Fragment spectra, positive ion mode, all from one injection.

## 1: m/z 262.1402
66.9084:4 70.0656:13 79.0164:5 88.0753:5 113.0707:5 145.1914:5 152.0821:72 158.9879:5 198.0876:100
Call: Tentative composition C10H20N3O5+. This ion alone may not settle the call. Elutes at 0.4 min.
Peaks: 198.0876: C8H12N3O3+; 152.0821: C7H10N3O+; 113.0707: C5H9N2O+; 88.0753: C4H10NO+; 70.0656: C4H8N+

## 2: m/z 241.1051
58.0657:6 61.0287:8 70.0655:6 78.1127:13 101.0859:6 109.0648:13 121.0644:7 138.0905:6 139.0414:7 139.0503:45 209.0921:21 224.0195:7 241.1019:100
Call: Small ions: 109.0648 C7H9O+, 70.0655 C4H8N+, 61.0287 C2H5O2+, 58.0657 C3H8N+. Elutes at 0.4 min.

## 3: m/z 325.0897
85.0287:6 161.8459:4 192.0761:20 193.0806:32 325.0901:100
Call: Composition C13H18NaO8+; not identified further. This ion alone may not settle the call. Elutes at 0.5 min.

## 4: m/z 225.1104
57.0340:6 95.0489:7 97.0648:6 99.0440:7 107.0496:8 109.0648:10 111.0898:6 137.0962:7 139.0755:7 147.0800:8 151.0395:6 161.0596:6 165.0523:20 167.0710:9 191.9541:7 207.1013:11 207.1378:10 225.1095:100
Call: Tentative composition C10H18NaO4+. A better scan would help confirm this. Elutes at 0.5 min.
Peaks: 225.1095: C10H18NaO4+ (precursor); 165.0523: C7H10NaO3+; 147.0800: C10H11O+; 139.0755: C8H11O2+; 137.0962: C9H13O+; 109.0648: C7H9O+; 107.0496: C7H7O+; 99.0440: C5H7O2+; 97.0648: C6H9O+; 95.0489: C6H7O+; 57.0340: C3H5O+

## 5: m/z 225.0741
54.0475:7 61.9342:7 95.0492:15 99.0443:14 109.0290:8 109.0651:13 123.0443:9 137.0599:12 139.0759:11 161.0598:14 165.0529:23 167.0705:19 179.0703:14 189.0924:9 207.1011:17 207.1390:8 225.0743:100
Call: Tentative composition C9H14NaO5+. This ion alone may not settle the call. Elutes at 0.5 min.
Peaks: 225.0743: C9H14NaO5+ (precursor); 167.0705: C9H11O3+; 165.0529: C7H10NaO3+; 139.0759: C8H11O2+; 137.0599: C8H9O2+; 123.0443: C7H7O2+; 109.0651: C7H9O+; 109.0290: C6H5O2+; 99.0443: C5H7O2+; 95.0492: C6H7O+

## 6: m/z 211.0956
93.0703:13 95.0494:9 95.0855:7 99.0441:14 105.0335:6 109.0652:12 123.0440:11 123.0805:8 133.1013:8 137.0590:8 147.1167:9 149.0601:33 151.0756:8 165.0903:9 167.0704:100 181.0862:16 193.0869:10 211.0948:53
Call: Neutral losses: CH2O to 181.0862. Small ions: 167.0704 C9H11O3+, 151.0756 C9H11O2+, 133.1013 C10H13+, 123.0805 C8H11O+, 123.0440 C7H7O2+, 109.0652 C7H9O+, 99.0441 C5H7O2+, 95.0855 C7H11+, 95.0494 C6H7O+, 93.0703 C7H9+. Elutes at 0.6 min.

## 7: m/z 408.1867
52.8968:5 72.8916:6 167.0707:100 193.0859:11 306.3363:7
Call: Tentative composition C17H30NO10+. Elutes at 0.7 min.
Peaks: 193.0859: C11H13O3+; 167.0707: C9H11O3+

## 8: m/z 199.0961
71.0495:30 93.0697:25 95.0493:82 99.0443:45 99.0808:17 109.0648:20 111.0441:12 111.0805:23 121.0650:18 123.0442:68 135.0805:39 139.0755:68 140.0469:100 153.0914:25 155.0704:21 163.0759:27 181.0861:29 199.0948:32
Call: Ion C10H15O4+, likely [M+H]+ of C10H14O4; structure open. A better scan would help confirm this. Elutes at 0.7 min.
Peaks: 199.0948: C10H15O4+ (precursor); 181.0861: C10H13O3+; 163.0759: C10H11O2+; 155.0704: C8H11O3+; 153.0914: C9H13O2+; 140.0469: C7H8O3+•; 139.0755: C8H11O2+; 135.0805: C9H11O+; 123.0442: C7H7O2+; 121.0650: C8H9O+; 111.0805: C7H11O+; 111.0441: C6H7O2+; 109.0648: C7H9O+; 99.0808: C6H11O+; 99.0443: C5H7O2+; 95.0493: C6H7O+; 93.0697: C7H9+; 71.0495: C4H7O+

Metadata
Sample origin: Homo sapiens
Mass spectrometer: Q Exactive
This injection: material: skin swab
Title: Pharm vs Control Skin study
Keywords: Skin, Metabolomics, Drugs
